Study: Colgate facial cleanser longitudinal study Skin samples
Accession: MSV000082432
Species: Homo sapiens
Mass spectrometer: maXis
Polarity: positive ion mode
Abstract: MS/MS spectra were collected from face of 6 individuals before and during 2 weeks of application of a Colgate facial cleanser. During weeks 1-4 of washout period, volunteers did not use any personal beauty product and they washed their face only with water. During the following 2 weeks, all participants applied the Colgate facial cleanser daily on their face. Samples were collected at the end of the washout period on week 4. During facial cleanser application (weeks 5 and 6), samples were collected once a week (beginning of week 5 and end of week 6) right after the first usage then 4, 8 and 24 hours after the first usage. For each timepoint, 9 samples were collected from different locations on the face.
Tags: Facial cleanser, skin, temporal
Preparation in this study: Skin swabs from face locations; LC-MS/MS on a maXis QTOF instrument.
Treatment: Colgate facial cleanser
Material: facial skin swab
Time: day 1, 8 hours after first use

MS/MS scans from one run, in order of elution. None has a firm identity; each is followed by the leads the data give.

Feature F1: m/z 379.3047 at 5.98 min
85.100: I = 10 (C6H13+)
89.060: I = 24 (C4H9O2+)
133.086: I = 40 (C6H13O3+)
163.071: I = 4
177.112: I = 27 (C8H17O4+)
185.190: I = 15 (C12H25O+ (loss of C8H18O5))
195.125: I = 5
221.135: I = 12
229.216: I = 16 (C14H29O2+ (loss of C6H14O4))
239.146: I = 60
240.153: I = 6
273.238: I = 4
291.248: I = 4
379.304: I = 100 (C20H43O6+ precursor)
Annotation?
C20H43O6+; most likely C20H42O6 as [M+H]+. No structure assigned. This scan alone may not settle the call.
Candidates for C20H42O6 [M+H]+, with the chance of each: 2-[2-[2-[2-(2-decoxyethoxy)ethoxy]ethoxy]ethoxy]ethanol, CCCCCCCCCCOCCOCCOCCOCCOCCO: 30% | CC(C)CCCCCCCOCCOCCOCCOCCOCCO: 7% | CCCCCCC(C)CCOCCOCCOCCOCCOCCO: 6% | something else: 57%

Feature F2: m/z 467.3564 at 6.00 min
117.095: I = 3
133.086: I = 10 (C6H13O3+)
135.122: I = 3
151.151: I = 3
177.112: I = 6 (C8H17O4+)
221.134: I = 5
229.207: I = 4
230.219: I = 3
297.243: I = 3
385.291: I = 100 (C22H41O5+ (loss of C2H10O3))
386.292: I = 28
387.298: I = 4
465.249: I = 3
467.354: I = 9 (C24H51O8+ precursor)
What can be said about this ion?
C24H51O8+; most likely C24H50O8 as [M+H]+. No structure assigned. This scan alone may not settle the call.
Candidates for C24H50O8 [M+H]+, with the chance of each: CCCCCCCCCCOCCOCCOCCOCCOCCOCCOCCO: 15% | OCCOCCOCCOCCCCCCCCCCCCOCCOCCOCCO: 4% | CCCCCCCCCCC(O)COCCOCCOCCOCCOCCOCCO: 4% | CC(C)CCCCCCCOCCOCCOCCOCCOCCOCCOCCO: 3% | OCCCCCCCCCCCCOCCOCCOCCOCCOCCOCCO: 3% | something else: 71%

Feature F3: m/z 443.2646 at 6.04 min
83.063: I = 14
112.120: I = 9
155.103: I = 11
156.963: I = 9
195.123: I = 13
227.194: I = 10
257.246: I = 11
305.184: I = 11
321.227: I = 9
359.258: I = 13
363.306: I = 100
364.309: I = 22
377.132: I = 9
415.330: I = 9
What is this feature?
The ion is C20H43O8S+. This scan alone may not settle the call. Some main peaks are unassigned, so the spectrum may be mixed.

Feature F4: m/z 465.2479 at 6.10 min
85.103: I = 8
89.060: I = 12 (C4H9O2+)
133.092: I = 14
155.105: I = 9 (C7H16NaO2+)
161.090: I = 8
207.125: I = 9
228.044: I = 10
243.122: I = 8 (C12H19O5+)
297.069: I = 9
385.292: I = 100 (C20H42NaO5+ (loss of SO3))
386.290: I = 31
387.316: I = 9
463.270: I = 15
465.247: I = 10 (C20H42NaO8S+ precursor)
What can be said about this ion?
Tentatively CCCCCCCCCCCCOCCOCCOCCOCCOS(=O)(=O)O or a related isomer (C20H42O8S, [M+Na]+). This scan alone may not settle the call.
Candidates for C20H42O8S [M+Na]+, with the chance of each: CCCCCCCCCCCCOCCOCCOCCOCCOS(=O)(=O)O: 60% | something else: 40%

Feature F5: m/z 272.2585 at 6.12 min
107.047: I = 10
111.118: I = 18 (C8H15+ (loss of C8H19NO2))
161.133: I = 10
164.145: I = 10
208.204: I = 7
230.219: I = 18
237.105: I = 11
237.217: I = 17
240.231: I = 100 (C15H30NO+ (loss of CH4O))
241.236: I = 25
253.215: I = 8
253.247: I = 8
254.216: I = 8
272.259: I = 81 (C16H34NO2+ precursor)
Best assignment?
C16H34NO2+; most likely C16H33NO2 as [M+H]+. No structure assigned.
Candidates for C16H33NO2 [M+H]+, with the chance of each: N-(3-methoxypropyl)dodecanamide, CCCCCCCCCCCC(=O)NCCCOC: 12% | N-dodecyl-2,2-dimethoxyethanimine, CCCCCCCCCCCCN=CC(OC)OC: 8% | something else: 80%

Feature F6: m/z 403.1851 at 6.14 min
105.031: I = 4
125.099: I = 3
163.075: I = 100 (C10H11O2+)
164.080: I = 18
173.122: I = 4
189.165: I = 3
233.068: I = 2
241.197: I = 3
265.060: I = 3
283.271: I = 2
343.140: I = 2
358.326: I = 3
365.133: I = 5
393.197: I = 2
What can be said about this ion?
Best ion formula, uncertain: C21H27N2O6+.

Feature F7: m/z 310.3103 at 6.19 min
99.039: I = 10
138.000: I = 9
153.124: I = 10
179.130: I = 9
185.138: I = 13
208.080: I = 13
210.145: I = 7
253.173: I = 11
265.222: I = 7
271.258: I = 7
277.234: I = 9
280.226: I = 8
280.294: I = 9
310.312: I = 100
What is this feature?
Best ion formula, uncertain: C20H40NO+. This scan alone may not settle the call.

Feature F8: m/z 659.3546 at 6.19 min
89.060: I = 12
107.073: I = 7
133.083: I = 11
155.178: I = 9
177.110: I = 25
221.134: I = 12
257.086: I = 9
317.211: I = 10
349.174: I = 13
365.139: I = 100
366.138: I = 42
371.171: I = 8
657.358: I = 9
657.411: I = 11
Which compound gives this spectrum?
Small ions: 155.178 C11H23+, 89.060 C4H9O2+.

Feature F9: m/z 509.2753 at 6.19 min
95.083: I = 24
131.088: I = 9 (C7H15S+)
169.129: I = 14
195.126: I = 9
244.055: I = 9
255.226: I = 11
273.162: I = 9
312.286: I = 17
363.308: I = 9 (C20H43O5+ (loss of C2H3NaO4S))
367.291: I = 17
368.293: I = 14
429.318: I = 100 (C22H46NaO6+ (loss of SO3))
430.318: I = 27
451.238: I = 11
Identity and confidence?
Tentatively C12-alkyl-5-ethoxy-sulfate, CCCCCCCCCCCCOCCOCCOCCOCCOCCOS(=O)(=O)O or a related isomer (C22H46O9S, [M+Na]+). Class: Organic sulfuric acids and derivatives. This scan alone may not settle the call.
Candidates for C22H46O9S [M+Na]+, with the chance of each: C12-alkyl-5-ethoxy-sulfate, CCCCCCCCCCCCOCCOCCOCCOCCOCCOS(=O)(=O)O: 61% | something else: 39%

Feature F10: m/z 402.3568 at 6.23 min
142.133: I = 1
163.071: I = 2
283.262: I = 100 (C18H35O2+ (loss of C5H13NO2))
284.266: I = 19
285.269: I = 3
402.356: I = 79 (C23H48NO4+ precursor)
What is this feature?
Likely 2-hexadecanoyloxyethyl-bis(2-hydroxyethyl)-methylazanium, CCCCCCCCCCCCCCCC(=O)OCC[N+](C)(CCO)CCO or a close isomer (C23H48NO4, [M]+).
Candidates, with the chance of each: 2-hexadecanoyloxyethyl-bis(2-hydroxyethyl)-methylazanium, CCCCCCCCCCCCCCCC(=O)OCC[N+](C)(CCO)CCO as [M]+: 70% | 2-[2-[2-(methylamino)ethoxy]ethoxy]ethyl hexadecanoate, CCCCCCCCCCCCCCCC(=O)OCCOCCOCCNC as [M+H]+: 3% | something else: 27%

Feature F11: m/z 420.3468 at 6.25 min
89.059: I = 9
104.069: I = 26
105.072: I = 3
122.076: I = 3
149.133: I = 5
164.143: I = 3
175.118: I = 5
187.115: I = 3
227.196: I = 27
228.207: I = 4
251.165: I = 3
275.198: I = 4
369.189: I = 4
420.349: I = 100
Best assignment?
Best ion formula, uncertain: C26H46NO3+.

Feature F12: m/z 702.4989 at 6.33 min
133.086: I = 4 (C6H13O3+)
177.112: I = 1
191.086: I = 1
221.141: I = 2
227.200: I = 100 (C14H27O2+)
228.203: I = 18
229.205: I = 2
359.282: I = 3
641.445: I = 11 (C32H65O12+ (loss of C2H7NO))
642.456: I = 3
685.478: I = 3
686.471: I = 1
699.453: I = 2
702.498: I = 35 (C34H72NO13+ precursor)
What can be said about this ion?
Likely CCCCCCCCCCCC(=O)OCCOCCOCCOCCOCCOCCOCCOCCOCCOCCOCCO or a close isomer (C34H68O13, [M+NH4]+). Class: Fatty Acyls.
Candidates for C34H68O13 [M+NH4]+, with the chance of each: CCCCCCCCCCCC(=O)OCCOCCOCCOCCOCCOCCOCCOCCOCCOCCOCCO: 74% | something else: 26%

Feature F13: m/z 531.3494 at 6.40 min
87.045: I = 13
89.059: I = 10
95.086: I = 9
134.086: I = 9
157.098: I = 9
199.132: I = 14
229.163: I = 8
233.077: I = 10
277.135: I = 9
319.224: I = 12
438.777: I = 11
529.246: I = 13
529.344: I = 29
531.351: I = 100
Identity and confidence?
The ion is C26H52NaO9+. This ion alone may not settle the call.

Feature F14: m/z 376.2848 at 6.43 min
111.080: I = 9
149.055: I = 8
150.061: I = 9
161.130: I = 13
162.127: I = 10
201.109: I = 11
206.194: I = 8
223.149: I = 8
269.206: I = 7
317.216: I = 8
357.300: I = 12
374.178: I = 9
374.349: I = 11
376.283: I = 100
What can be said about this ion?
Best ion formula, uncertain: C23H38NO3+. This scan alone may not settle the call.

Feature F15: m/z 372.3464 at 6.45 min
93.073: I = 8
171.102: I = 3
199.126: I = 4
245.225: I = 6
268.275: I = 13
270.269: I = 3
282.280: I = 6 (C18H36NO+ (loss of C4H10O2))
283.264: I = 100 (C18H35O2+ (loss of C4H11NO))
283.346: I = 3
284.270: I = 11
331.204: I = 4
370.321: I = 5
370.349: I = 4
372.349: I = 85 (C22H46NO3+ precursor)
Which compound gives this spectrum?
Best ion formula, uncertain: C22H46NO3+.
Candidates for C22H46NO3 [M]+, with the chance of each: 2-hexadecanoyloxyethyl-(2-hydroxyethyl)-dimethylazanium, CCCCCCCCCCCCCCCC(=O)OCC[N+](C)(C)CCO: 49% | something else: 51%

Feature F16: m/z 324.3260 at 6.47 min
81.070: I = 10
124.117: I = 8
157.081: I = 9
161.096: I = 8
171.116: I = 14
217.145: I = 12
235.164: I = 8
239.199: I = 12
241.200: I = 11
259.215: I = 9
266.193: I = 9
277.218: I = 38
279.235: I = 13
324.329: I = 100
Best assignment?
Best ion formula, uncertain: C21H42NO+. This scan alone may not settle the call.

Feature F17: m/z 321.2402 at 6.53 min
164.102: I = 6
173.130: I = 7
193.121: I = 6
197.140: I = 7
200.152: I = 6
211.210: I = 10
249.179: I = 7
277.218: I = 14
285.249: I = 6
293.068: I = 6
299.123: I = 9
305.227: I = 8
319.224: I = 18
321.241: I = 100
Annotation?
Best ion formula, uncertain: C20H33O3+. This scan alone may not settle the call.

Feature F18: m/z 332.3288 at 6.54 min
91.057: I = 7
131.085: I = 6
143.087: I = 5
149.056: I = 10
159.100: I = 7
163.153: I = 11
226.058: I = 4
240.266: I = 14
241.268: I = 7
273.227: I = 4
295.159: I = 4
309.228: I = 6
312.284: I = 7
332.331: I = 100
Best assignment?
Best ion formula, uncertain: C23H42N+.

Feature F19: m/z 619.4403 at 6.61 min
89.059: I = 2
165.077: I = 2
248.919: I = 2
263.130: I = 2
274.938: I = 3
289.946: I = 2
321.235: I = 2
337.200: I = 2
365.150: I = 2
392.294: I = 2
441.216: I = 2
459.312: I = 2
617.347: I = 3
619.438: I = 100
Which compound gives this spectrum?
Best ion formula, uncertain: C31H64NaO10+. This ion alone may not settle the call.

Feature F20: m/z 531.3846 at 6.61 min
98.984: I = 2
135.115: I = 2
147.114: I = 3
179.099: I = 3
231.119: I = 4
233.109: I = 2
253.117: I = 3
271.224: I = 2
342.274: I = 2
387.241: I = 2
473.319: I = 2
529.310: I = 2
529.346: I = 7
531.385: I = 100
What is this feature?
Best ion formula, uncertain: C27H56NaO8+. This ion alone may not settle the call.

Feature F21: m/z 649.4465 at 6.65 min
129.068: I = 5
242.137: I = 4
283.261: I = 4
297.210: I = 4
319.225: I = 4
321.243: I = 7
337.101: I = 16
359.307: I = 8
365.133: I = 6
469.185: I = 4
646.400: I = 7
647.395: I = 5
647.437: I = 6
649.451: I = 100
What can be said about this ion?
Best ion formula, uncertain: C32H66NaO11+. This ion alone may not settle the call.

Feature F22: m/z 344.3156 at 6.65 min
90.086: I = 8
105.029: I = 7
106.085: I = 76 (C4H12NO2+)
123.119: I = 8
133.100: I = 7 (C10H13+)
137.098: I = 7
163.074: I = 18
163.149: I = 5 (C12H19+ (loss of C8H23NO3))
240.232: I = 10 (C15H30NO+ (loss of C5H12O2))
247.153: I = 5
283.266: I = 8
326.339: I = 24
342.273: I = 11
344.315: I = 100 (C20H42NO3+ precursor)
Identity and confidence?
C20H42NO3+; most likely C20H41NO3 as [M+H]+. No structure assigned. Class: Fatty Acyls.

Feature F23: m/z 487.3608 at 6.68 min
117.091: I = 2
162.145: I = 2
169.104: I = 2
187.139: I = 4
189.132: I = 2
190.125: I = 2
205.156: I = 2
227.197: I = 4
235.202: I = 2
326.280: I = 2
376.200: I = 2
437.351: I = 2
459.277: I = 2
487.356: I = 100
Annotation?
Best ion formula, uncertain: C25H52NaO7+. This ion alone may not settle the call.

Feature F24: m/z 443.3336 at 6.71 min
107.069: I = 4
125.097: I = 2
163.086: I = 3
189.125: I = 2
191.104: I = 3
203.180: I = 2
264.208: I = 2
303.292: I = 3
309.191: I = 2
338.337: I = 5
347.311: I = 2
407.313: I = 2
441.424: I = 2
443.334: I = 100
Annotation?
Best ion formula, uncertain: C23H48NaO6+. This ion alone may not settle the call.

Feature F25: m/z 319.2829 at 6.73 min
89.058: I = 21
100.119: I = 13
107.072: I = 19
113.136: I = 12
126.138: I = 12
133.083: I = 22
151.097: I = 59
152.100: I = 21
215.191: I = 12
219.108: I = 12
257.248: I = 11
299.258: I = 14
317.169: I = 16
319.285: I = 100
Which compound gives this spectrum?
C18H39O4+; most likely C18H38O4 as [M+H]+. No structure assigned.

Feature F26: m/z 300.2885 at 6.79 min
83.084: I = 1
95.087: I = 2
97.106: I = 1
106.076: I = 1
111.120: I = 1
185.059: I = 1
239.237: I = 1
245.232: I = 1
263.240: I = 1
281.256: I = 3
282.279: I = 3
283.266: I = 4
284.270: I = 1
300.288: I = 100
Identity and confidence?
C18H38NO2+; most likely C18H37NO2 as [M+H]+. No structure assigned.

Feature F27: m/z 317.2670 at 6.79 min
95.086: I = 17 (C7H11+)
97.101: I = 12 (C7H13+)
109.100: I = 18 (C8H13+)
124.119: I = 5
125.129: I = 7
137.132: I = 13 (C10H17+ (loss of C8H20O4))
149.061: I = 8
165.164: I = 5 (C12H21+ (loss of C6H16O4))
207.210: I = 10 (C15H27+ (loss of C3H10O4))
225.223: I = 48
226.226: I = 19
243.227: I = 14
299.257: I = 100 (C18H35O3+ (loss of H2O))
300.261: I = 25
Annotation?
Tentatively the lipid MG 15:0 (C18H36O4, [M+H]+). This scan alone may not settle the call.

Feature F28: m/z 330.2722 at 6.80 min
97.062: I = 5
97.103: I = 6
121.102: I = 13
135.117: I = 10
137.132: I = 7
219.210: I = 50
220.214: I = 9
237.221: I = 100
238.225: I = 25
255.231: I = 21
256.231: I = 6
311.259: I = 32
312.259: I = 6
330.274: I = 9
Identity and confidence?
Tentatively the lipid MG 16:1 (C19H36O4, [M+H]+). The selected precursor is its M+1 isotope peak.

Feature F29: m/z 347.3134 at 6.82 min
95.084: I = 10
109.101: I = 23 (C8H13+)
113.132: I = 14 (C8H17+)
137.129: I = 11
145.098: I = 10
151.096: I = 100 (C6H15O4+ (loss of C14H28))
152.099: I = 19
155.186: I = 12
159.116: I = 14
173.131: I = 11
189.164: I = 16 (C14H21+ (loss of C6H22O4))
196.216: I = 12
269.247: I = 13 (C17H33O2+ (loss of C3H10O2))
347.309: I = 50
What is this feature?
C20H43O4+; most likely C20H42O4 as [M+H]+. No structure assigned. This scan alone may not settle the call.
Candidates for C20H42O4 [M+H]+, with the chance of each: 2-[2-(2-tetradecoxyethoxy)ethoxy]ethanol, CCCCCCCCCCCCCCOCCOCCOCCO: 31% | 1-[2-[2-(2-hexoxyethoxy)ethoxy]ethoxy]octane, CCCCCCCCOCCOCCOCCOCCCCCC: 4% | 1-[2-[2-(2-heptoxyethoxy)ethoxy]ethoxy]heptane, CCCCCCCOCCOCCOCCOCCCCCCC: 4% | 2-[2-(2-tetradecan-5-yloxyethoxy)ethoxy]ethanol, CCCCCCCCCC(CCCC)OCCOCCOCCO: 3% | 2-[2-(2-tetradecan-7-yloxyethoxy)ethoxy]ethanol, CCCCCCCC(CCCCCC)OCCOCCOCCO: 3% | something else: 55%
